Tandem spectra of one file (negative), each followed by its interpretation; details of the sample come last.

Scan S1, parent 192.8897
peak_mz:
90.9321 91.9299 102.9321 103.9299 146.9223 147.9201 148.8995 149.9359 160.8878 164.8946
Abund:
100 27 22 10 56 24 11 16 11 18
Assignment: Reads as inorganic or metal-containing ion. (p = 0.80) The spectrum may be mixed. It comes off at 24.7 min. Collision energy 21.5.

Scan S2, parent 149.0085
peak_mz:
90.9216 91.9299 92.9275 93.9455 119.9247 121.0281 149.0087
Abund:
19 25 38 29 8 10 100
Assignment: Reads as inorganic or metal-containing ion. (p = 0.80) The spectrum may be mixed. It comes off at 24.8 min. Collision energy 21.5.

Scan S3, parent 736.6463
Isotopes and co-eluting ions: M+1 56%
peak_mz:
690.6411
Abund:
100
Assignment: Tentative composition C45H86NO6-. A better scan would help confirm this. (p = 0.84). It comes off at 24.9 min. Collision energy 21.5.
Peaks: 690.6411 = C44H84NO4- (loss of CH2O2)

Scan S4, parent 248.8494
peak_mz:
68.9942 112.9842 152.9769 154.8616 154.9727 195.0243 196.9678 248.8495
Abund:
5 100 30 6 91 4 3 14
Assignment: Reads as inorganic or metal-containing ion. (p = 0.80) The spectrum may be mixed. It comes off at 25.1 min. Collision energy 21.5.

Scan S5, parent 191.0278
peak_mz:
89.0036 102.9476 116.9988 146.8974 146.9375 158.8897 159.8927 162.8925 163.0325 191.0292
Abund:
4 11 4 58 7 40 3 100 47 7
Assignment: Reads as inorganic or metal-containing ion. (p = 0.80) The spectrum may be mixed. It comes off at 25.2 min. Collision energy 21.5.

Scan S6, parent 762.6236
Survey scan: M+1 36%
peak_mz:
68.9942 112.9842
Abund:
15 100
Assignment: Tentative composition C44H85NNaO7-. This ion alone may not settle the call. It comes off at 25.4 min. Collision energy 21.5.

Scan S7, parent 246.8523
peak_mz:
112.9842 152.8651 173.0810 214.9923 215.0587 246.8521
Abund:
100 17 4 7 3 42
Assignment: Reads as inorganic or metal-containing ion. (p = 0.80). It comes off at 25.5 min. Collision energy 21.5.

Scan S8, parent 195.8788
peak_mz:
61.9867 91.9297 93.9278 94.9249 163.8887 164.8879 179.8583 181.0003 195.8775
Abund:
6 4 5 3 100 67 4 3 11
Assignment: Reads as inorganic or metal-containing ion. (p = 0.80). It comes off at 25.6 min. Collision energy 21.5.

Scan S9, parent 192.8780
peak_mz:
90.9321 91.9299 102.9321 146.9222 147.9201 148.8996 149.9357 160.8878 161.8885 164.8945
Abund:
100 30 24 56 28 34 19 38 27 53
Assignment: Reads as inorganic or metal-containing ion. (p = 0.80) The spectrum may be mixed. It comes off at 25.8 min. Collision energy 21.5.

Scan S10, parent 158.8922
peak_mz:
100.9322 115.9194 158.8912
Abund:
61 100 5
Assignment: Reads as inorganic or metal-containing ion. (p = 0.80) The spectrum may be mixed. It comes off at 25.8 min. Collision energy 21.5.

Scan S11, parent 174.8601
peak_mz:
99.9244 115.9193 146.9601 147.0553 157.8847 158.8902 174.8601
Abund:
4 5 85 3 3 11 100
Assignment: Reads as inorganic or metal-containing ion. (p = 0.80) The spectrum may be mixed. It comes off at 26.2 min. Collision energy 21.5.

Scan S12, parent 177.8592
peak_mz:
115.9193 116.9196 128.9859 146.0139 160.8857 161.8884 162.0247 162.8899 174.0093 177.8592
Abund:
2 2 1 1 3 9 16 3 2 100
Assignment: Reads as inorganic or metal-containing ion. (p = 0.80) The spectrum may be mixed. It comes off at 26.2 min. Collision energy 21.5.

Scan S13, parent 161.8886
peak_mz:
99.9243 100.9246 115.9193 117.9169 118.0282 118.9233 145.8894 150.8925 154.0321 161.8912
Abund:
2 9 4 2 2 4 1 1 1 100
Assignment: Reads as inorganic or metal-containing ion. (p = 0.80) The spectrum may be mixed. It comes off at 26.4 min. Collision energy 21.5.

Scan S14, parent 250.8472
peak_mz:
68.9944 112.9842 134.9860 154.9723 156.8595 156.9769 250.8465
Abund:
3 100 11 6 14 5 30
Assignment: Reads as inorganic or metal-containing ion. (p = 0.80) The spectrum may be mixed. It comes off at 26.5 min. Collision energy 21.5.

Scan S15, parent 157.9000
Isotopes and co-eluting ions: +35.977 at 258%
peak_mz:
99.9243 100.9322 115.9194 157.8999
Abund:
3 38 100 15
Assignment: Reads as inorganic or metal-containing ion. (p = 0.80). It comes off at 26.8 min. Collision energy 21.5.

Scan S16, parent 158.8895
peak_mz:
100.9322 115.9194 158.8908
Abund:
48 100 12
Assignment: Reads as inorganic or metal-containing ion. (p = 0.80) The spectrum may be mixed. It comes off at 26.9 min. Collision energy 21.5.

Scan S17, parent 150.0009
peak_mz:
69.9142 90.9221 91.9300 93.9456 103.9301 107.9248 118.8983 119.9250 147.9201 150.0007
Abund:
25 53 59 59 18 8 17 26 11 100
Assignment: Reads as inorganic or metal-containing ion. (p = 0.80) The spectrum may be mixed. It comes off at 27.1 min. Collision energy 21.5.

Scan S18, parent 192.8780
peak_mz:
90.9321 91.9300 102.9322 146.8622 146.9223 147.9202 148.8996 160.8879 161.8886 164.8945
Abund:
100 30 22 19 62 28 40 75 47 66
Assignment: Reads as inorganic or metal-containing ion. (p = 0.80) The spectrum may be mixed. It comes off at 27.2 min. Collision energy 21.5.

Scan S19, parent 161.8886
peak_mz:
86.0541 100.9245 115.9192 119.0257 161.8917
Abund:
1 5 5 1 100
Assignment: Reads as inorganic or metal-containing ion. (p = 0.65) The spectrum may be mixed. It comes off at 27.3 min. Collision energy 21.5.

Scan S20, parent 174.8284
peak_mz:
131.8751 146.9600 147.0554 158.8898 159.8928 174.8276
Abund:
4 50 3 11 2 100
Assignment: Reads as inorganic or metal-containing ion. (p = 0.80) The spectrum may be mixed. It comes off at 27.4 min. Collision energy 21.5.

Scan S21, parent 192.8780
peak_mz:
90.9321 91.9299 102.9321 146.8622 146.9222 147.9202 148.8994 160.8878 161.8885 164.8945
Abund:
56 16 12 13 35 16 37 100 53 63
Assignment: Reads as inorganic or metal-containing ion. (p = 0.80) The spectrum may be mixed. It comes off at 27.8 min. Collision energy 21.5.

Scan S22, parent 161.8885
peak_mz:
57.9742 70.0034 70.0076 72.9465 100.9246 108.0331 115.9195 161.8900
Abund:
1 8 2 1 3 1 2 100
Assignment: Reads as inorganic or metal-containing ion. A better scan would help confirm this. (p = 0.78) The spectrum may be mixed. It comes off at 28.0 min. Collision energy 21.5.

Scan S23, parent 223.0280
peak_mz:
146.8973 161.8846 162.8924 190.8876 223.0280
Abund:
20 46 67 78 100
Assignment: Reads as inorganic or metal-containing ion. (p = 0.80) The spectrum may be mixed. It comes off at 28.0 min. Collision energy 21.5.

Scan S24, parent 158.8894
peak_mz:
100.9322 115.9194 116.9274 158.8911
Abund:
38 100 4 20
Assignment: Reads as inorganic or metal-containing ion. (p = 0.80) The spectrum may be mixed. It comes off at 28.2 min. Collision energy 21.5.

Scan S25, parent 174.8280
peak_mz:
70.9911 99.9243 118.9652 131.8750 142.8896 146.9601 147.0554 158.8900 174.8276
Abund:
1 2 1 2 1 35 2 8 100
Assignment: Reads as inorganic or metal-containing ion. (p = 0.80) The spectrum may be mixed. It comes off at 28.3 min. Collision energy 21.5.

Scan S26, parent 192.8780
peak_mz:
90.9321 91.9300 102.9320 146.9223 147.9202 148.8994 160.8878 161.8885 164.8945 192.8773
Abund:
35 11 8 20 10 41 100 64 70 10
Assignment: Reads as inorganic or metal-containing ion. (p = 0.80) The spectrum may be mixed. It comes off at 28.5 min. Collision energy 21.5.

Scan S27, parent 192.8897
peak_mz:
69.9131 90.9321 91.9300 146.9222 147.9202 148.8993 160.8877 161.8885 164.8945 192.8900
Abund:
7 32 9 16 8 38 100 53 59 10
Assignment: Reads as inorganic or metal-containing ion. (p = 0.80) The spectrum may be mixed. It comes off at 28.5 min. Collision energy 21.5.

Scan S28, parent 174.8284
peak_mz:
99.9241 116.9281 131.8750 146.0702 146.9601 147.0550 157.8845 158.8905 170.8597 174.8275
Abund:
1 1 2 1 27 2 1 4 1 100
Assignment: Reads as inorganic or metal-containing ion. (p = 0.80) The spectrum may be mixed. It comes off at 28.6 min. Collision energy 21.5.

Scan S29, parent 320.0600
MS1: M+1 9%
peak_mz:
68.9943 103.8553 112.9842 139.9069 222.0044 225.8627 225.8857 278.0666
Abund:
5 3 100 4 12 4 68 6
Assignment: Reads as inorganic or metal-containing ion. (p = 0.80). It comes off at 28.7 min. Collision energy 21.5.

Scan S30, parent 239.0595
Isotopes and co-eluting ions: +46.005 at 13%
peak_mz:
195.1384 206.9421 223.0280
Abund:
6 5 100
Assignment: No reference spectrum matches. Ranked ion formulas (unconfirmed): C8H15O6S- (score 0.67, explains 48%); C11H12ClN2O2- (score 0.17, explains 48%). The first would be C8H16O6S as [M-H]-. It comes off at 28.9 min. Collision energy 21.5.

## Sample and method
Species: Solanum lycopersicum
Acquired on: Thermo Q Exactive Plus Orbitrap
Method: C30 reversed phase, negative mode
Strain: Moneymaker
Extract: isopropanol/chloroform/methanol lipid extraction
Treatment: control (no waterlogging)
Material: roots
Sample: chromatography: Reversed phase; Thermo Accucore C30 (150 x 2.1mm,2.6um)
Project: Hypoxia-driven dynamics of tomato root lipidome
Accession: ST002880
